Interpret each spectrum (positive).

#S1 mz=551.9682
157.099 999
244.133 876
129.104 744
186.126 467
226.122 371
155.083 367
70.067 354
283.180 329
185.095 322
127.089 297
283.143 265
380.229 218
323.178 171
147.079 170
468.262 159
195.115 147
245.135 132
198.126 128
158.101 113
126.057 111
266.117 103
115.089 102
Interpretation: Low-mass fragments fit 129.104 C6H13N2O+, 126.057 C6H8NO2+, 70.067 C4H8N+. Often a marker: 70.067 (proline immonium); isomers are possible. Observed at 2.6 min.

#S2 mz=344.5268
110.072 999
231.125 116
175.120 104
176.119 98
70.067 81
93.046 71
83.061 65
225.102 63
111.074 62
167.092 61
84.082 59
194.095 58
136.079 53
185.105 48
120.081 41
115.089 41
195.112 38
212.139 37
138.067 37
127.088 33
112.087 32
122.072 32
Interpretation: Low-mass fragments fit 84.082 C5H10N+, 83.061 C4H7N2+, 70.067 C4H8N+. Observed at 2.5 min.

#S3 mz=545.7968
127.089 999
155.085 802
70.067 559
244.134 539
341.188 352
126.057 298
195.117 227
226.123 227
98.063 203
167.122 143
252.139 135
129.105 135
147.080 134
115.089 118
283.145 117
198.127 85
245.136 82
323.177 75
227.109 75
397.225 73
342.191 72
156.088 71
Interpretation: Low-mass fragments fit 115.089 C5H11N2O+, 70.067 C4H8N+. Often a marker: 70.067 (proline immonium); isomers are possible. Observed at 2.7 min.

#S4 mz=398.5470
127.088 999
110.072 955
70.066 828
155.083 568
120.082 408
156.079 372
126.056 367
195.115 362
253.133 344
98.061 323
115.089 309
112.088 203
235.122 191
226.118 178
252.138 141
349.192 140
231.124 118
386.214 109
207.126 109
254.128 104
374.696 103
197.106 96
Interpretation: Low-mass fragments fit 115.089 C5H11N2O+, 70.066 C4H8N+. Often a marker: 70.066 (proline immonium); isomers are possible. Observed at 2.5 min.

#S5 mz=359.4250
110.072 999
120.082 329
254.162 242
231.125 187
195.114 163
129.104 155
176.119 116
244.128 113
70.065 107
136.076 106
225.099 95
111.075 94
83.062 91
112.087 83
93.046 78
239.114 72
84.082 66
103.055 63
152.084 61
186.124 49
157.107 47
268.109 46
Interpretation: Low-mass fragments fit 84.082 C5H10N+, 83.062 C4H7N2+, 70.065 C4H8N+. Observed at 2.4 min.

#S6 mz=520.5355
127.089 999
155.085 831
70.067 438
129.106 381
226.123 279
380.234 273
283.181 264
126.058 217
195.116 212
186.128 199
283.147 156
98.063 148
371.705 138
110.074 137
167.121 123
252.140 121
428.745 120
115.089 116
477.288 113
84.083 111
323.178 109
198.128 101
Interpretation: Low-mass fragments fit 115.089 C5H11N2O+, 84.083 C5H10N+, 70.067 C4H8N+. Often a marker: 70.067 (proline immonium); isomers are possible. Observed at 2.6 min.

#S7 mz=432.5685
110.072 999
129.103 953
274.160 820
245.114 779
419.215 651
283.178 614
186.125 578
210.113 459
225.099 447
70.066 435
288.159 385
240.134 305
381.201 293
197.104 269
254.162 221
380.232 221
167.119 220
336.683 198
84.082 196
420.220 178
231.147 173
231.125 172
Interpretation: Low-mass fragments fit 84.082 C5H10N+, 70.066 C4H8N+. Often a marker: 84.082 (lysine or pipecolate immonium), 70.066 (proline immonium); isomers are possible. Observed at 2.5 min.

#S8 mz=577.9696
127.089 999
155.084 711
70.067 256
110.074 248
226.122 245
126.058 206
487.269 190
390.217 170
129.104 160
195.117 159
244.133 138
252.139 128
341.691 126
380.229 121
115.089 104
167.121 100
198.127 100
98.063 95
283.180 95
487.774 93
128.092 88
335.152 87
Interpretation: Low-mass fragments fit 129.104 C6H13N2O+, 115.089 C5H11N2O+, 70.067 C4H8N+. Often a marker: 70.067 (proline immonium); isomers are possible. Observed at 2.6 min.

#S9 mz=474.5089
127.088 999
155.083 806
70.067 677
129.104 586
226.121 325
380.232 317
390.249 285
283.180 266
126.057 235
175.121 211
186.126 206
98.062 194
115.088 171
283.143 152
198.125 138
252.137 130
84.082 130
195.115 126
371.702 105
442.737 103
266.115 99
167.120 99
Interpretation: Low-mass fragments fit 115.088 C5H11N2O+, 84.082 C5H10N+, 70.067 C4H8N+. Often a marker: 70.067 (proline immonium); isomers are possible. Observed at 2.5 min.

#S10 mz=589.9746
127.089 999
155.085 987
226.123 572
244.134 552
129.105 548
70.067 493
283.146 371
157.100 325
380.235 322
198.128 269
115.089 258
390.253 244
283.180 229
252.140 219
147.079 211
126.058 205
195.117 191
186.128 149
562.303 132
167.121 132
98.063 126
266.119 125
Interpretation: Low-mass fragments fit 70.067 C4H8N+. Often a marker: 70.067 (proline immonium); isomers are possible. Observed at 2.7 min.

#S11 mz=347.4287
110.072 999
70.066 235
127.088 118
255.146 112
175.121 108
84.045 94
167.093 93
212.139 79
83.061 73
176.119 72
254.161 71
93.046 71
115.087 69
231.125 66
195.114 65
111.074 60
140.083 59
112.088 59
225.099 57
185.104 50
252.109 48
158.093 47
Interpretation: Low-mass fragments fit 115.087 C5H11N2O+, 83.061 C4H7N2+, 70.066 C4H8N+. Often a marker: 70.066 (proline immonium); isomers are possible. Observed at 2.4 min.

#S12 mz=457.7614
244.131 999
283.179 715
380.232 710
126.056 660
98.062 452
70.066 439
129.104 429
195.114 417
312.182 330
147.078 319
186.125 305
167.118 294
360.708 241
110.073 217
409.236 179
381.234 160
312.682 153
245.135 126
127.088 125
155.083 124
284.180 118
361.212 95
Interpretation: Low-mass fragments fit 70.066 C4H8N+. Often a marker: 70.066 (proline immonium); isomers are possible. Observed at 2.5 min.

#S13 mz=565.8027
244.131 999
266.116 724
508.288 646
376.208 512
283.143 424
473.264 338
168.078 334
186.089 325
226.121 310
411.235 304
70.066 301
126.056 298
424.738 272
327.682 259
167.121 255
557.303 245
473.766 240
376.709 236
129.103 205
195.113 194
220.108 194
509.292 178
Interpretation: Low-mass fragments fit 70.066 C4H8N+. Often a marker: 70.066 (proline immonium); isomers are possible. Observed at 2.5 min.

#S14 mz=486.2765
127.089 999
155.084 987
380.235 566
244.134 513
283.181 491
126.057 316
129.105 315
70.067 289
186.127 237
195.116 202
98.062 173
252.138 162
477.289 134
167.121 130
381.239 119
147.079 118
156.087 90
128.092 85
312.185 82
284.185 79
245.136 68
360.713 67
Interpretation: Low-mass fragments fit 126.057 C6H8NO2+, 98.062 C5H8NO+, 70.067 C4H8N+. Often a marker: 70.067 (proline immonium); isomers are possible. Observed at 2.6 min.

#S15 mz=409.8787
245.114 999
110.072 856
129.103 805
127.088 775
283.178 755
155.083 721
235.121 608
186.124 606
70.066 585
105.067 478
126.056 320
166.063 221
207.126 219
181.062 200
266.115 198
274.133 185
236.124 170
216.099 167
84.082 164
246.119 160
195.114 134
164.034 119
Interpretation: Low-mass fragments fit 84.082 C5H10N+, 70.066 C4H8N+. Often a marker: 84.082 (lysine or pipecolate immonium), 70.066 (proline immonium); isomers are possible. Observed at 2.5 min.

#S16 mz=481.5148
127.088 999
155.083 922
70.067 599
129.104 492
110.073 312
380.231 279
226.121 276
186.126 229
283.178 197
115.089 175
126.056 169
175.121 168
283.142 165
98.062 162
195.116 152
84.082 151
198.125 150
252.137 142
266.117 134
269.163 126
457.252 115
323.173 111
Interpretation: Low-mass fragments fit 115.089 C5H11N2O+, 84.082 C5H10N+, 70.067 C4H8N+. Often a marker: 84.082 (lysine or pipecolate immonium), 70.067 (proline immonium); isomers are possible. Observed at 2.5 min.

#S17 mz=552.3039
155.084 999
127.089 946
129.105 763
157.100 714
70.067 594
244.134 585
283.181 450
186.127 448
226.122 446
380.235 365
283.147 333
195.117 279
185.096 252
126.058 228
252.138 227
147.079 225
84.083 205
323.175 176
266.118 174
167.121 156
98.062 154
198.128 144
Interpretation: Low-mass fragments fit 129.105 C6H13N2O+, 84.083 C5H10N+, 70.067 C4H8N+. Often a marker: 84.083 (lysine or pipecolate immonium), 70.067 (proline immonium); isomers are possible. Observed at 2.6 min.

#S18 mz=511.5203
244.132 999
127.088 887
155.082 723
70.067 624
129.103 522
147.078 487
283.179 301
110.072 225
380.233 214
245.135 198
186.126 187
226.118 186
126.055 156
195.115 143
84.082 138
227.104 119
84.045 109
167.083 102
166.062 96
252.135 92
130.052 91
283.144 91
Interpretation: Formula candidates: C32H67N2O2+ 0.44. Low-mass fragments fit 84.082 C5H10N+, 70.067 C4H8N+. Often a marker: 70.067 (proline immonium); isomers are possible. Observed at 2.5 min.

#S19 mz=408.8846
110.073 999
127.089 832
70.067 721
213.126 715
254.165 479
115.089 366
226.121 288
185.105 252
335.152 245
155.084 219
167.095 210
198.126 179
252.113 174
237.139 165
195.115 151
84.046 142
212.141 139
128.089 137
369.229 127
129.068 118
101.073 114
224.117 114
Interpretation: Low-mass fragments fit 115.089 C5H11N2O+, 101.073 C4H9N2O+, 84.046 C4H6NO+, 70.067 C4H8N+. Often a marker: 70.067 (proline immonium); isomers are possible. Observed at 2.5 min.

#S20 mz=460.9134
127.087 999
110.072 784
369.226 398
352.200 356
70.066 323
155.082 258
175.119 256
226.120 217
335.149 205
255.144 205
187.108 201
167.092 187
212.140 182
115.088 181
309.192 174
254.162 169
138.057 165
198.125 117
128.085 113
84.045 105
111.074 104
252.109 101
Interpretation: Low-mass fragments fit 115.088 C5H11N2O+, 70.066 C4H8N+. Often a marker: 70.066 (proline immonium); isomers are possible. Observed at 2.4 min.

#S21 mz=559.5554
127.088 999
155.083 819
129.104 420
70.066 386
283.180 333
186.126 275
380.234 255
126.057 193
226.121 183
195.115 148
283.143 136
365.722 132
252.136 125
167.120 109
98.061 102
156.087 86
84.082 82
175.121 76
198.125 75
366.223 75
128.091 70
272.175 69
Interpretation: Low-mass fragments fit 84.082 C5H10N+, 70.066 C4H8N+. Often a marker: 70.066 (proline immonium); isomers are possible. Observed at 2.5 min.

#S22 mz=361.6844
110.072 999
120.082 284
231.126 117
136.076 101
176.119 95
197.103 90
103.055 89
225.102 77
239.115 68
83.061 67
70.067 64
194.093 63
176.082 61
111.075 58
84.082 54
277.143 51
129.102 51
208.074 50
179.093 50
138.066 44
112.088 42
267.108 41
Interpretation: Low-mass fragments fit 84.082 C5H10N+, 70.067 C4H8N+. Observed at 2.4 min.

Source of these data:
Organism or sample type: Homo sapiens
MS platform: maXis
Preparation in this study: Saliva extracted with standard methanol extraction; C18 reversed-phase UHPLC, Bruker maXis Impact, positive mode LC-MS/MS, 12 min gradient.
Extract: methanol
Time: time point 6
Material: saliva
Project: SEED - Saliva Metabolomics
MassIVE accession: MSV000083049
